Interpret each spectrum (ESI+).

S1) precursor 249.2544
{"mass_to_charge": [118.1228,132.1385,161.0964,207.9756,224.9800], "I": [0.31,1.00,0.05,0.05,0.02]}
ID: Fragments with one fitting formula: 132.1385 C7H18NO+, 118.1228 C6H16NO+. tR 83.6 min.

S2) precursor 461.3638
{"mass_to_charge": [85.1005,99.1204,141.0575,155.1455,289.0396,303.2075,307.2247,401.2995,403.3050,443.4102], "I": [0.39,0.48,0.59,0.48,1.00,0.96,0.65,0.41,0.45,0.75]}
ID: Composition C29H49O4+; not identified further. This scan alone may not settle the call. Some main peaks are unassigned, so the spectrum may be mixed. tR 83.9 min.

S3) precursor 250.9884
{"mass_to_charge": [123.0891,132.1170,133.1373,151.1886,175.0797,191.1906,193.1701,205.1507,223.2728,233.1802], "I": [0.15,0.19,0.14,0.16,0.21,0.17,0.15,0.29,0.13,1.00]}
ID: Reads as inorganic or metal-containing ion. This scan alone may not settle the call. tR 83.3 min.

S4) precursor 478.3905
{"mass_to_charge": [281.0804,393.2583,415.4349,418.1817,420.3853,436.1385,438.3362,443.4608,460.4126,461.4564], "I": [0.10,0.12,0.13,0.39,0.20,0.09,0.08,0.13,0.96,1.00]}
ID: Ion formula probably C29H52NO4+. Some main peaks are unassigned, so the spectrum may be mixed. tR 84.2 min.

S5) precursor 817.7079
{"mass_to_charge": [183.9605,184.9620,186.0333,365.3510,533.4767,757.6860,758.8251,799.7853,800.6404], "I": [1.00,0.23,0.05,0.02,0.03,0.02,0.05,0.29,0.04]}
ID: Ion formula probably C47H96N2O6P+. What was isolated is the M+2 isotope of that ion. tR 83.8 min.

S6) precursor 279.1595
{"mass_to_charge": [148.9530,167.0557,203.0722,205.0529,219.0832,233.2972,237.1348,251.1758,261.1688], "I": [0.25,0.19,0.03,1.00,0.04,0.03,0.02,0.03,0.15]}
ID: Composition C16H23O4+; not identified further. This scan alone may not settle the call. Some main peaks are unassigned, so the spectrum may be mixed. tR 83.5 min.

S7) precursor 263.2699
{"mass_to_charge": [132.1386,146.1544,205.0068,220.9758,222.9773], "I": [1.00,0.02,0.04,0.03,0.13], "assignment": ["C7H18NO+","","","",""]}
ID: Ion formula probably C14H35N2O2+. tR 84.0 min.

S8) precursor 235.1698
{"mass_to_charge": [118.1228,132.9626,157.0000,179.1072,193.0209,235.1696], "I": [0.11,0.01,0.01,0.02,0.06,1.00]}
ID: Neutral losses: C4H8 to 179.1072. tR 83.0 min.

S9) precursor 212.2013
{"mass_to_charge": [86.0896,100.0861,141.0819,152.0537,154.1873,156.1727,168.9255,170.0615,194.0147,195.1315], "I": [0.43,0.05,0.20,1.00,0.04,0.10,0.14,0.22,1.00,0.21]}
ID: Ion formula probably C13H26NO+. Some main peaks are unassigned, so the spectrum may be mixed. tR 83.0 min.

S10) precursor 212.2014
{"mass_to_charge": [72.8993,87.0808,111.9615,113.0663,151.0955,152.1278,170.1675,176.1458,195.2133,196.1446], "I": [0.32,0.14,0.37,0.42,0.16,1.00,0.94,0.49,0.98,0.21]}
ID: Ion formula probably C13H26NO+. Some main peaks are unassigned, so the spectrum may be mixed. tR 84.1 min.

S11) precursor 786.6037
{"mass_to_charge": [183.9933,184.8865,522.5457,697.7308,726.7402,727.7205,728.7473,744.8035,769.0790,769.8062], "I": [1.00,0.04,0.03,0.04,0.06,0.06,0.04,0.03,0.04,0.04], "assignment": ["C7H5O4P+•","","","","","","","","",""]}
ID: Ion formula probably C44H85NO8P+. This scan alone may not settle the call. tR 83.9 min.

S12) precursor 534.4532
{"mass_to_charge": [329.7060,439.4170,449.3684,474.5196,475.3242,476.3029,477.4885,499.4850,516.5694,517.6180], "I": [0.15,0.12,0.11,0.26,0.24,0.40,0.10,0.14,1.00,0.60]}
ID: Ion formula probably C33H60NO4+. This scan alone may not settle the call. tR 83.4 min.

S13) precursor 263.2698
{"mass_to_charge": [132.1385,146.1543,205.0065,220.9754,222.9772], "I": [1.00,0.02,0.04,0.03,0.13], "assignment": ["C7H18NO+","","","",""]}
ID: Ion formula probably C14H35N2O2+. tR 83.0 min.

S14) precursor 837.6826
{"mass_to_charge": [146.9821,184.0739,632.6324,654.6171,778.6091,837.6833], "I": [0.08,0.04,0.02,1.00,0.94,0.16], "assignment": ["C2H5NaO4P+","","","C42H81NNaO2+","C44H86NNaO6P+","C47H95N2NaO6P+ precursor"]}
ID: Likely the lipid SM 42:1;O2 (C47H95N2O6P, [M+Na]+). tR 83.8 min.

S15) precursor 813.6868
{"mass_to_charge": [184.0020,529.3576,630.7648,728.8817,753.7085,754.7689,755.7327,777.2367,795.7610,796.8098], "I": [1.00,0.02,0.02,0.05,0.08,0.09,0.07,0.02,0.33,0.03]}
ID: Composition C47H94N2O6P+; not identified further. This scan alone may not settle the call. tR 83.1 min.

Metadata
Source: Homo sapiens
Acquired on: LTQ Orbitrap Velos
Treatment: mock infection (no virus)
Material: primary lung fibroblasts
Time: 36 h
Method: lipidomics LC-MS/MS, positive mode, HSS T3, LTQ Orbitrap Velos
Study: Primary human fibroblasts lipidome response to an icMERS coronavirus
Keywords: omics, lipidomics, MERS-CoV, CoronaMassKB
